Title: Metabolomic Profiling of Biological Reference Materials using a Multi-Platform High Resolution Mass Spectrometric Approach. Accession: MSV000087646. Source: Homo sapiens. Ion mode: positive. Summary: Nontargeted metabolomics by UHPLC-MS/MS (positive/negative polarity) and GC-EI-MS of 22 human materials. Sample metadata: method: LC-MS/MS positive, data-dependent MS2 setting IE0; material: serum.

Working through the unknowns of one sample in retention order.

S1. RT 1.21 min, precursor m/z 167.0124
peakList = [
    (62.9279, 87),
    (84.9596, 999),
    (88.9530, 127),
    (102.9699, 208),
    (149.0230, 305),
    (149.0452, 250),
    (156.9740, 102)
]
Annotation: Likely inorganic or metal-containing ion. Confidence 0.80.

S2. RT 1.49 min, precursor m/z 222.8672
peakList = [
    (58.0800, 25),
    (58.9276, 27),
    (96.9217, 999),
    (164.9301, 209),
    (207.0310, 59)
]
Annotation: Likely inorganic or metal-containing ion. Confidence 0.65.

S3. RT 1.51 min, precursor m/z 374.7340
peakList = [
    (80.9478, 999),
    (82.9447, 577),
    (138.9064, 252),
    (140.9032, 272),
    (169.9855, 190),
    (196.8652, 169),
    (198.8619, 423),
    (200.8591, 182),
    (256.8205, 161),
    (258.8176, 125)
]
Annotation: Likely inorganic or metal-containing ion. Confidence 0.80.

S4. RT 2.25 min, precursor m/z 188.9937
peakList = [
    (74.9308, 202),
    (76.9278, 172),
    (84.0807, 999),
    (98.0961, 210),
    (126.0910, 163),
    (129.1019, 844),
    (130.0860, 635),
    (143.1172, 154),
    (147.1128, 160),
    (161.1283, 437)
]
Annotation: Best ion formula, uncertain: C2H7Cl2N4O2+. This ion alone may not settle the call. Some main peaks are unassigned, so the spectrum may be mixed.

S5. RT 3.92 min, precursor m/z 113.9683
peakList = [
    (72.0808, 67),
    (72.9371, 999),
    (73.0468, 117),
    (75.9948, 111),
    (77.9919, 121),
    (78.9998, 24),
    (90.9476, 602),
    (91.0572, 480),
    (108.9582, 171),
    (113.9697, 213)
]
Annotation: Mass differences fit HCl to 77.9919.

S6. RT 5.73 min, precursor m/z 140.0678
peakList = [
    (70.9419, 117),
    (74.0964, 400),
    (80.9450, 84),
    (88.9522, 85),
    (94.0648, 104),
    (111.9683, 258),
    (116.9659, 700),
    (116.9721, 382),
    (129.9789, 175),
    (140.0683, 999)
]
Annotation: The ion is C5H11NNaO2+. This ion alone may not settle the call. Some main peaks are unassigned, so the spectrum may be mixed.

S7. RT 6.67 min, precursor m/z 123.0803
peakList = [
    (63.9275, 12),
    (67.0543, 22, "C5H7+ loss of C3H4O"),
    (79.0542, 36, "C6H7+ loss of C2H4O"),
    (80.0493, 17),
    (81.0698, 49, "C6H9+ loss of C2H2O"),
    (95.0490, 74, "C6H7O+ loss of C2H4"),
    (95.0855, 13, "C7H11+ loss of CO"),
    (100.0240, 44),
    (118.0347, 32),
    (123.0803, 999, "C8H11O+ precursor")
]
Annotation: Likely formula C8H10O ([M+H]+, ion C8H11O+). Confidence 0.87.
Structure candidates for C8H10O [M+H]+, most likely first: 4-Ethylphenol, CCc1ccc(O)cc1, p=0.32; 2-Ethylphenol, CCc1ccccc1O, p=0.05; 3-Ethylphenol, CCc1cccc(O)c1, p=0.05; other, p=0.58

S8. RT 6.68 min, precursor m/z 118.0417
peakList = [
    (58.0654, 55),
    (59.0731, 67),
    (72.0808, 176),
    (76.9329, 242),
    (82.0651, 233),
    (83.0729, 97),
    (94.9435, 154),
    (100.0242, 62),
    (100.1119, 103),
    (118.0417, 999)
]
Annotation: Mass differences fit HCl to 82.0651. Fragments with one fitting formula: 82.0651 C5H8N+, 58.0654 C3H8N+.

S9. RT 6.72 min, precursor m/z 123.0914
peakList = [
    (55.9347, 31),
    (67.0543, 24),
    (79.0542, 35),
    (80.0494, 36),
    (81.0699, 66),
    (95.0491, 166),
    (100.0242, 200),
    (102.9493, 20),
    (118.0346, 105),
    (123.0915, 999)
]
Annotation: Best ion formula, uncertain: C7H11N2+. This ion alone may not settle the call.

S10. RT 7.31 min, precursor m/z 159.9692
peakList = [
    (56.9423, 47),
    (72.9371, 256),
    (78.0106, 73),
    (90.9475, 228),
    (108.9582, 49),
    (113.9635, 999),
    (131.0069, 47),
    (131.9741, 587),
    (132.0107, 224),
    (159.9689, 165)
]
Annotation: Likely inorganic or metal-containing ion. Confidence 0.80.

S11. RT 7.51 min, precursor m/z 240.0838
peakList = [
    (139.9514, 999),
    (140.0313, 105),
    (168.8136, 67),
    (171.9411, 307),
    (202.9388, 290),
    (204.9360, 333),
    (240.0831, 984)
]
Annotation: Best ion formula, uncertain: C9H15NNaO5+. This ion alone may not settle the call. Some main peaks are unassigned, so the spectrum may be mixed.

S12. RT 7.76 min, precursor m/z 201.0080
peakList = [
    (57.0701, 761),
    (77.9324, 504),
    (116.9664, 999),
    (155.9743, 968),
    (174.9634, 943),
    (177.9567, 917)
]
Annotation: Likely inorganic or metal-containing ion. Confidence 0.65.

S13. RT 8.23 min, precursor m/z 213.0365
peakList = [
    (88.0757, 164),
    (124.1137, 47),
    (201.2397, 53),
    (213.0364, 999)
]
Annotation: The ion is C7H10NaO6+. This ion alone may not settle the call.

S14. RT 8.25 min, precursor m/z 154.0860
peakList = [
    (71.9402, 48),
    (90.9480, 41),
    (109.9584, 74),
    (112.9662, 45),
    (126.0912, 999, "C7H12NO+ loss of CO"),
    (130.9807, 44),
    (148.9770, 83),
    (154.0861, 131, "C8H12NO2+ precursor")
]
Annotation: Best ion formula, uncertain: C8H12NO2+. Confidence 0.78.

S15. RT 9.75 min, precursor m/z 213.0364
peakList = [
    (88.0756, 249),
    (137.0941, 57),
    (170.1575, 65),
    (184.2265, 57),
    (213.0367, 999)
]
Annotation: The ion is C7H10NaO6+. This ion alone may not settle the call.

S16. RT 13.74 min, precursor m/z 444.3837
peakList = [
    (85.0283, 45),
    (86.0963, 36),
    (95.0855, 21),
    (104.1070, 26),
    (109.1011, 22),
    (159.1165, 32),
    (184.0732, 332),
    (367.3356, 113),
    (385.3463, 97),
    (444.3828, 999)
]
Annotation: Fragments with one fitting formula: 159.1165 C12H15+, 109.1011 C8H13+, 104.1070 C5H14NO+, 95.0855 C7H11+, 86.0963 C5H12N+, 85.0283 C4H5O2+.

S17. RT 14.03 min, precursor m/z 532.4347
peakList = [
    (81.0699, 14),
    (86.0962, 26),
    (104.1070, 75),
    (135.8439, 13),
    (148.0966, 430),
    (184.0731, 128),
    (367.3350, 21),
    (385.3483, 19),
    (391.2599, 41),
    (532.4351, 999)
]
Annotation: Candidate ion formulas, none certain: C33H58NO4+ (74% of fragment height). If C33H58NO4+: main product ions: 367.3350 C27H43+, 148.0966 C6H14NO3+, 104.1070 C5H14NO+, 86.0962 C5H12N+.

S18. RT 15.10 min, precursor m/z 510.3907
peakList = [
    (86.0963, 59, "C5H12N+"),
    (92.0801, 28),
    (104.1069, 999, "C5H14NO+"),
    (125.0002, 25),
    (184.0731, 148, "C5H15NO4P+"),
    (510.3909, 350, "C26H57NO6P+ precursor")
]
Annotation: Likely the lipid LPC O-18:0 (C26H56NO6P, [M+H]+). Confidence 0.76.

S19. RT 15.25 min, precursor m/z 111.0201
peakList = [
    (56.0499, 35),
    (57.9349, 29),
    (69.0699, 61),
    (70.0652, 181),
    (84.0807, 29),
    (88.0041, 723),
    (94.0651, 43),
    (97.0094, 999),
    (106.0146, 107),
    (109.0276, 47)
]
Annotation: Unknown.
